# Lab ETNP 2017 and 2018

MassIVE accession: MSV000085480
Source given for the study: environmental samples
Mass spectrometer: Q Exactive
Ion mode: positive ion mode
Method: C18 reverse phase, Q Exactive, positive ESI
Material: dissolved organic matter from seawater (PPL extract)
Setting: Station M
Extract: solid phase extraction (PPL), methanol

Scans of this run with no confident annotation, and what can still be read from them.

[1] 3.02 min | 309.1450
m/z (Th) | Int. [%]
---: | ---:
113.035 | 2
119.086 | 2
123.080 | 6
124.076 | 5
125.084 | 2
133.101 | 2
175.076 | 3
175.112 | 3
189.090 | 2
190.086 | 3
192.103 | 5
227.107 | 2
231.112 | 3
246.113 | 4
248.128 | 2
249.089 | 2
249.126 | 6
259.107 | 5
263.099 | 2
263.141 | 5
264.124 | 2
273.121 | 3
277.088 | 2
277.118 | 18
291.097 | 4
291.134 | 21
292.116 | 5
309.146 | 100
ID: Ion C15H21N2O5+, likely [M+H]+ of C15H20N2O5; structure open. Estimated probability 0.80.
Annotated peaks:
- 113.035 C4H5N2O2+
- 119.086 C9H11+
- 124.076 C7H10NO+
- 133.101 C10H13+
- 175.076 C11H11O2+
- 175.112 C12H15O+
- 189.090 C12H13O2+
- 190.086 C11H12NO2+
- 192.103 C11H14NO2+
- 231.112 C13H15N2O2+ (loss of C2H6O3)
- 246.113 C14H16NO3+ (loss of CH5NO2)
- 248.128 C14H18NO3+ (loss of CH3NO2)
- 264.124 C14H18NO4+ (loss of CH3NO)
- 277.118 C14H17N2O4+ (loss of CH4O)
- 291.134 C15H19N2O4+ (loss of H2O)
- 309.146 C15H21N2O5+ precursor

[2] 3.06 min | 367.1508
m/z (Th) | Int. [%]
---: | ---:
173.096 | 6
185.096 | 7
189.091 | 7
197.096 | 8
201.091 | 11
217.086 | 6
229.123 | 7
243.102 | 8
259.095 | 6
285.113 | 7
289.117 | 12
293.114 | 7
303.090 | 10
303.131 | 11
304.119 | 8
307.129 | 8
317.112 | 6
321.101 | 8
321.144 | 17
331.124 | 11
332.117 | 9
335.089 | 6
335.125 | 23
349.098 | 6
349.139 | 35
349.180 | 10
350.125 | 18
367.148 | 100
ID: Losses from the precursor: NH3 to 350.125, CH4O to 335.125, C2H4O2 to 307.129. Ranked ion formulas (unconfirmed): C17H23N2O7+ 0.76. The first would be C17H22N2O7 as [M+H]+. Under C17H23N2O7+: fragment formulas: 350.125 C17H20NO7+, 349.139 C17H21N2O6+, 335.125 C16H19N2O6+, 321.144 C16H21N2O5+, 307.129 C15H19N2O5+, 304.119 C16H18NO5+, 293.114 C14H17N2O5+, 243.102 C15H15O3+, 229.123 C15H17O2+, 217.086 C13H13O3+, 201.091 C13H13O2+, 197.096 C14H13O+, 189.091 C12H13O2+, 185.096 C13H13O+, 173.096 C12H13O+.

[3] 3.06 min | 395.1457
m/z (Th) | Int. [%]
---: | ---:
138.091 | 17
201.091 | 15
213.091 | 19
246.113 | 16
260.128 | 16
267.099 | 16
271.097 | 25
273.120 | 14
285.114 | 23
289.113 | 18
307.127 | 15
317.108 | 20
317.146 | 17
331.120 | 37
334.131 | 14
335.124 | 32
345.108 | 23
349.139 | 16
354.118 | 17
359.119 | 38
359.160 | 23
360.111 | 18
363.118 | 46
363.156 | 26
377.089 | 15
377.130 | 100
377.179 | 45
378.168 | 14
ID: Losses from the precursor: C2H4O2 to 335.124. Fragments with one fitting formula: 138.091 C8H12NO+.

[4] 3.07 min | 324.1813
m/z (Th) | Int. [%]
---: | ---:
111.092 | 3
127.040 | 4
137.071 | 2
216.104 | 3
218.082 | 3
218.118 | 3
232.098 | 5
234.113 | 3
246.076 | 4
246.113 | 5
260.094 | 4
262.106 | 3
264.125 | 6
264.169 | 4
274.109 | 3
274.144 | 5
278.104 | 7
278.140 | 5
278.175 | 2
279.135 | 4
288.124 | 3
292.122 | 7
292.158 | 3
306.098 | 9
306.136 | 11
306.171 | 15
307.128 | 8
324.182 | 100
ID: Ion formula probably C17H26NO5+.

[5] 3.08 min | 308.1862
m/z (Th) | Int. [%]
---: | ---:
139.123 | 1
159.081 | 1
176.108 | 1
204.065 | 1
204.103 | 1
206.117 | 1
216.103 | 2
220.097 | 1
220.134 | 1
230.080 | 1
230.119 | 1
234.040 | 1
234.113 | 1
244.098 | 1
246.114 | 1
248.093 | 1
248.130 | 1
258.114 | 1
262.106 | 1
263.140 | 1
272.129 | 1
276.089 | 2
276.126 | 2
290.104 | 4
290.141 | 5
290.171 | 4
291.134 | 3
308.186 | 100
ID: Ion formula probably C17H26NO4+.

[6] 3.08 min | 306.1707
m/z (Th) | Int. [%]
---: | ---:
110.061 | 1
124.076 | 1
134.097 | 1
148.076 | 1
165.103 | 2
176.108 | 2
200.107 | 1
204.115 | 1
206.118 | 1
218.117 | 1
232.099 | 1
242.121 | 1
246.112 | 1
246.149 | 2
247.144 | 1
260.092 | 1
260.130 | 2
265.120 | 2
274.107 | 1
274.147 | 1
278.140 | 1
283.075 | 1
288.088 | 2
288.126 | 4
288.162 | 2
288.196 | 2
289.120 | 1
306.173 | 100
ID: Losses from the precursor: C2H4 to 278.140, C2H4O2 to 246.149. Fragments with one fitting formula: 134.097 C9H12N+, 124.076 C7H10NO+, 110.061 C6H8NO+.

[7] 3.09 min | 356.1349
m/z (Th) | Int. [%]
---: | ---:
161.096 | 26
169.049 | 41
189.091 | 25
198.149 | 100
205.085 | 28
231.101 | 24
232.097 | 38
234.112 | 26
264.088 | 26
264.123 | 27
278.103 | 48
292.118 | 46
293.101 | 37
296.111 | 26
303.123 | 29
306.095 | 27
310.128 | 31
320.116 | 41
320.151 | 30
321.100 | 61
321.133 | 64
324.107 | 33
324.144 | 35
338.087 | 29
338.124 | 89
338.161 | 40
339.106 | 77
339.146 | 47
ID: Ion formula probably C16H22NO8+.

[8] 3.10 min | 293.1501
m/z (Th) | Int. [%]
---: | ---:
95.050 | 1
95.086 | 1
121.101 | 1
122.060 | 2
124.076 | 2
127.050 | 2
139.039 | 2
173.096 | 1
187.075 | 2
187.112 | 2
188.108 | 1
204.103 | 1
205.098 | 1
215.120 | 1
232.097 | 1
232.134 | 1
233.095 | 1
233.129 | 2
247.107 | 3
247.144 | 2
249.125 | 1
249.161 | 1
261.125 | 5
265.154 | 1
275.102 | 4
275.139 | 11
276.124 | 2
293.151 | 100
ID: Ion formula probably C15H21N2O4+. May be an in-source fragment. Estimated probability 0.80.
Annotated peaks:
- 95.050 C6H7O+
- 95.086 C7H11+
- 121.101 C9H13+
- 122.060 C7H8NO+
- 124.076 C7H10NO+
- 127.050 C5H7N2O2+
- 139.039 C7H7O3+
- 173.096 C12H13O+
- 187.075 C12H11O2+
- 187.112 C13H15O+
- 188.108 C12H14NO+
- 205.098 C11H13N2O2+ (loss of C4H8O2)
- 232.097 C13H14NO3+ (loss of C2H7NO)
- 232.134 C14H18NO2+ (loss of CH3NO2)
- 233.129 C13H17N2O2+ (loss of C2H4O2)
- 247.144 C14H19N2O2+ (loss of CH2O2)
- 249.161 C14H21N2O2+ (loss of CO2)
- 261.125 C14H17N2O3+ (loss of CH4O)
- 275.139 C15H19N2O3+ (loss of H2O)
- 276.124 C15H18NO4+ (loss of NH3)
- 293.151 C15H21N2O4+ precursor

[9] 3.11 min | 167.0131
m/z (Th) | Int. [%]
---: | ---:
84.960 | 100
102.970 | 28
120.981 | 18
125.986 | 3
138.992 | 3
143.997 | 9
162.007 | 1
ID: Likely inorganic or metal-containing ion. Estimated probability 0.80.

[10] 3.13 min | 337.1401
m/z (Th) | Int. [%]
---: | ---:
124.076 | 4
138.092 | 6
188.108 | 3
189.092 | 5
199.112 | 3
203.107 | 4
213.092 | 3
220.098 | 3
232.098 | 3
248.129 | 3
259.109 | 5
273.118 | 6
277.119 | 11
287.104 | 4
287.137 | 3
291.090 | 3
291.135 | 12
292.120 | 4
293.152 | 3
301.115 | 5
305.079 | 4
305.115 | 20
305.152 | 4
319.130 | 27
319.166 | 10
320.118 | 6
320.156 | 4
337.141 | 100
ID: Ion formula probably C16H21N2O6+. Estimated probability 0.81.
Annotated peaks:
- 124.076 C7H10NO+
- 138.092 C8H12NO+
- 188.108 C12H14NO+
- 199.112 C14H15O+
- 203.107 C13H15O2+
- 213.092 C14H13O2+
- 220.098 C12H14NO3+
- 232.098 C13H14NO3+
- 248.129 C14H18NO3+ (loss of C2H3NO3)
- 277.119 C14H17N2O4+ (loss of C2H4O2)
- 287.104 C15H15N2O4+ (loss of CH6O2)
- 291.135 C15H19N2O4+ (loss of CH2O2)
- 319.130 C16H19N2O5+ (loss of H2O)
- 337.141 C16H21N2O6+ precursor

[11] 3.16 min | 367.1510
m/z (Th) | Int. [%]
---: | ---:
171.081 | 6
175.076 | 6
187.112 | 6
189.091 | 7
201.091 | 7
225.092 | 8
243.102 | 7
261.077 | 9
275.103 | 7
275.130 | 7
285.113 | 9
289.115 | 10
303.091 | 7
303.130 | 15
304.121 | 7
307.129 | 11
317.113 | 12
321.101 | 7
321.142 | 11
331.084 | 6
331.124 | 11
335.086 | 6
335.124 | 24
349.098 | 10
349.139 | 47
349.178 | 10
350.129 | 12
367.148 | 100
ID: Losses from the precursor: H2O to 349.139, CH4O to 335.124.

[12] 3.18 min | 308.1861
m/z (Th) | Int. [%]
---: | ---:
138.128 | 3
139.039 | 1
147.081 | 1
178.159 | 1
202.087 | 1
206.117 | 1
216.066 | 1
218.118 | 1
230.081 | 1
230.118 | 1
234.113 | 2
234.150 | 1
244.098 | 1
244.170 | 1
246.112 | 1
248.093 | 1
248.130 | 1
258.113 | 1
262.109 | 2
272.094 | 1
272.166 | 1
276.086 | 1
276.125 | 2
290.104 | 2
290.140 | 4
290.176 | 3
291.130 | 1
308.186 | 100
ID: Ion C17H26NO4+, likely [M+H]+ of C17H25NO4; structure open. Estimated probability 0.77.
Annotated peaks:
- 138.128 C9H16N+
- 139.039 C7H7O3+
- 147.081 C10H11O+
- 178.159 C12H20N+
- 206.117 C12H16NO2+
- 218.118 C13H16NO2+ (loss of C4H10O2)
- 230.118 C14H16NO2+ (loss of C3H10O2)
- 234.113 C13H16NO3+ (loss of C4H10O)
- 234.150 C14H20NO2+ (loss of C3H6O2)
- 244.170 C16H22NO+ (loss of CH2O2 + H2O)
- 246.112 C14H16NO3+ (loss of C3H10O)
- 272.166 C17H22NO2+ (loss of 2 H2O)
- 290.176 C17H24NO3+ (loss of H2O)
- 308.186 C17H26NO4+ precursor

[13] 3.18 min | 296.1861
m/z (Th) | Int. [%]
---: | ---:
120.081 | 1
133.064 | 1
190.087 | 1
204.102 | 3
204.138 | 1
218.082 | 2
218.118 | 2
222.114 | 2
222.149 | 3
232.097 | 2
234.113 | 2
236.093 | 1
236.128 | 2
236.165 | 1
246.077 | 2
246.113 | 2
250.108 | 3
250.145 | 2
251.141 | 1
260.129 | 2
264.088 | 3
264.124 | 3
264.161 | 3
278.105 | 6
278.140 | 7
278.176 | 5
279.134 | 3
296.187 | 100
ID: Ion formula probably C16H26NO4+.

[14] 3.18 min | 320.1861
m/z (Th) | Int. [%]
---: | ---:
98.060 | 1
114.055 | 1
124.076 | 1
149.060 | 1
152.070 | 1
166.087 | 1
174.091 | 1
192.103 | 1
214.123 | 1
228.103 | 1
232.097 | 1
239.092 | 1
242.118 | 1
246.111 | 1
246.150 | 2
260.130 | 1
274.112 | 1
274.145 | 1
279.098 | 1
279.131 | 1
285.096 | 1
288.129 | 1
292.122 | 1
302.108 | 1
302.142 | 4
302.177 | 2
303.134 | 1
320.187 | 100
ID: Ion C18H26NO4+, likely [M+H]+ of C18H25NO4; structure open.

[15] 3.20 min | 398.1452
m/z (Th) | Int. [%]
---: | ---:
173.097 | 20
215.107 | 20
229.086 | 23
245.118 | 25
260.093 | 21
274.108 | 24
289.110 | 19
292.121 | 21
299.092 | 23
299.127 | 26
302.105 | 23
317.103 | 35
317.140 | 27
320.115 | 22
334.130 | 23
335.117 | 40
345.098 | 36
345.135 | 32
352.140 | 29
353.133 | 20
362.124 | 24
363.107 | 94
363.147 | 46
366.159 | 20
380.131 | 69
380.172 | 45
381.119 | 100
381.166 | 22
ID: Composition C18H24NO9+; not identified further. This scan alone may not settle the call. Estimated probability 0.97.
Annotated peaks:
- 173.097 C12H13O+
- 215.107 C14H15O2+
- 229.086 C14H13O3+
- 245.118 C15H17O3+
- 274.108 C15H16NO4+
- 299.092 C17H15O5+ (loss of CH9NO4)
- 317.103 C17H17O6+ (loss of CH7NO3)
- 345.098 C18H17O7+ (loss of 2 H2O + NH3)
- 352.140 C17H22NO7+ (loss of CH2O2)
- 362.124 C18H20NO7+ (loss of 2 H2O)
- 363.107 C18H19O8+ (loss of H2O + NH3)
- 381.119 C18H21O9+ (loss of NH3)

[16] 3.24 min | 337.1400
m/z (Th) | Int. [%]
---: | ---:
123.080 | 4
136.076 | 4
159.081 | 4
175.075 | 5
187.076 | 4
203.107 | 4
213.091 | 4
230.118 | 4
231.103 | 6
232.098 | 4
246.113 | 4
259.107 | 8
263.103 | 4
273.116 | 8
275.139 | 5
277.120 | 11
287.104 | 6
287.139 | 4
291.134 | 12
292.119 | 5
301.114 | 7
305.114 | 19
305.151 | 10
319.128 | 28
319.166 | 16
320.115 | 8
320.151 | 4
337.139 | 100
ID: Ion formula probably C16H21N2O6+.

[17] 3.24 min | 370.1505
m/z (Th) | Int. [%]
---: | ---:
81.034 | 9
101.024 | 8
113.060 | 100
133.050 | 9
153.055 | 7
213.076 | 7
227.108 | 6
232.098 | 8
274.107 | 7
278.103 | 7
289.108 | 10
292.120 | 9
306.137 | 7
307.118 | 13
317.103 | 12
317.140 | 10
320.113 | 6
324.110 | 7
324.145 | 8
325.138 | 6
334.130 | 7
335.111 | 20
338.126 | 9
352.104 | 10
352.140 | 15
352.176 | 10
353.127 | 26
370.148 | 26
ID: Ion formula probably C17H24NO8+. This scan alone may not settle the call. Estimated probability 0.88.
Annotated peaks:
- 81.034 C5H5O+
- 101.024 C4H5O3+
- 113.060 C6H9O2+
- 133.050 C5H9O4+
- 153.055 C8H9O3+
- 213.076 C10H13O5+
- 227.108 C15H15O2+
- 232.098 C13H14NO3+
- 274.107 C15H16NO4+ (loss of C2H8O4)
- 278.103 C14H16NO5+ (loss of C3H8O3)
- 289.108 C16H17O5+ (loss of CH7NO3)
- 307.118 C16H19O6+ (loss of CH5NO2)
- 317.103 C17H17O6+ (loss of 2 H2O + NH3)
- 320.113 C16H18NO6+ (loss of CH6O2)
- 324.145 C16H22NO6+ (loss of CH2O2)
- 334.130 C17H20NO6+ (loss of 2 H2O)
- 352.140 C17H22NO7+ (loss of H2O)
- 370.148 C17H24NO8+ precursor

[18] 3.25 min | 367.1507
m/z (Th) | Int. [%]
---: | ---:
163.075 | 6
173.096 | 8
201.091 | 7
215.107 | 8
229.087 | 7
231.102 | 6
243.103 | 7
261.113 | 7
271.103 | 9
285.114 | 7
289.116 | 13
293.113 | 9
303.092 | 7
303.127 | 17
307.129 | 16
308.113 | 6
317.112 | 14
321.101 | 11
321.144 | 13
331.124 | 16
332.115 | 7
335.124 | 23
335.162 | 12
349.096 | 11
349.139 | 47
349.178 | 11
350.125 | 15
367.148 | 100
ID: Losses from the precursor: NH3 to 350.125, CH4O to 335.124, C2H4O2 to 307.129.

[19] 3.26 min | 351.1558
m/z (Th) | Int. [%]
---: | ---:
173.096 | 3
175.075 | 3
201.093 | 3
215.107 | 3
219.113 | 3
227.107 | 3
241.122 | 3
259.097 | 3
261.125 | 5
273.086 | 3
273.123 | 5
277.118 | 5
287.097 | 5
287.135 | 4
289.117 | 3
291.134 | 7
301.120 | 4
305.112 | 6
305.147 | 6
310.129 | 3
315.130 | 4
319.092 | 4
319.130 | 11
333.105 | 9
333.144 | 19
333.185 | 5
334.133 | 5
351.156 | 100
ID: Ion formula probably C17H23N2O6+. Estimated probability 0.75.
Annotated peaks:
- 173.096 C12H13O+
- 175.075 C11H11O2+
- 215.107 C14H15O2+
- 219.113 C12H15N2O2+
- 227.107 C15H15O2+
- 241.122 C16H17O2+
- 259.097 C15H15O4+ (loss of C2H8N2O2)
- 273.123 C15H17N2O3+ (loss of C2H6O3)
- 277.118 C14H17N2O4+ (loss of C3H6O2)
- 291.134 C15H19N2O4+ (loss of C2H4O2)
- 301.120 C16H17N2O4+ (loss of CH6O2)
- 310.129 C15H20NO6+ (loss of C2H3N)
- 319.130 C16H19N2O5+ (loss of CH4O)
- 333.144 C17H21N2O5+ (loss of H2O)
- 351.156 C17H23N2O6+ precursor
